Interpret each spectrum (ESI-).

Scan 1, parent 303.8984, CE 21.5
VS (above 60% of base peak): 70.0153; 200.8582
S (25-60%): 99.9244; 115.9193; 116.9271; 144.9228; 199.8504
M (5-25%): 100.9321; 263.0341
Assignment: Likely inorganic or metal-containing ion. Confidence 0.80. Observed at 9.0 min.

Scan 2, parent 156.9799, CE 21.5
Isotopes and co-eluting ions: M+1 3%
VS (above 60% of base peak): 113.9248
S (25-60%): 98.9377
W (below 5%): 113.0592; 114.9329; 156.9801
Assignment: Likely inorganic or metal-containing ion. Confidence 0.80. Observed at 9.1 min.

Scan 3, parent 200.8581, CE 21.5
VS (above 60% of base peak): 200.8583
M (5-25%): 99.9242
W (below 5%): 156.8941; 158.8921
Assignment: Likely inorganic or metal-containing ion. Confidence 0.80. Observed at 9.1 min.

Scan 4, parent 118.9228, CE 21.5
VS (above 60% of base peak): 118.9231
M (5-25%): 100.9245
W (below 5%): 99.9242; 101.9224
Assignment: Likely inorganic or metal-containing ion. Confidence 0.80. The spectrum may be mixed. Observed at 9.1 min.

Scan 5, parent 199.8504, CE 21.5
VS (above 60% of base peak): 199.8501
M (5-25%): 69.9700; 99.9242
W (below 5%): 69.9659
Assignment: Likely inorganic or metal-containing ion. Confidence 0.80. Observed at 9.1 min.

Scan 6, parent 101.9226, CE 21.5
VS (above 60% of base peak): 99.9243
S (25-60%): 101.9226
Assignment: Likely inorganic or metal-containing ion. This scan alone may not settle the call. Confidence 0.78. The spectrum may be mixed. Observed at 9.1 min.

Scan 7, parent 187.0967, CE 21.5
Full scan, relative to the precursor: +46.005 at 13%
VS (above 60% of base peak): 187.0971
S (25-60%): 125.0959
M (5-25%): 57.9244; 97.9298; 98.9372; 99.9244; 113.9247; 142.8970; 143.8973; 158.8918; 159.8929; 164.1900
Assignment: Likely inorganic or metal-containing ion. This scan alone may not settle the call. Confidence 0.78. Observed at 9.1 min.

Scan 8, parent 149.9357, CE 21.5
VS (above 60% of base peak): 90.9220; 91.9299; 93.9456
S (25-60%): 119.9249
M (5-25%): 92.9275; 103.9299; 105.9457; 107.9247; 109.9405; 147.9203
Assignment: Likely inorganic or metal-containing ion. Confidence 0.80. Observed at 9.1 min.

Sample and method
Species: Solanum lycopersicum
Instrument: Thermo Q Exactive Plus Orbitrap
Material: roots
Method: C30 reversed phase, negative mode
Extract: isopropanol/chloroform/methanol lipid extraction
Strain: Moneymaker
Treatment: control (no waterlogging)
Study: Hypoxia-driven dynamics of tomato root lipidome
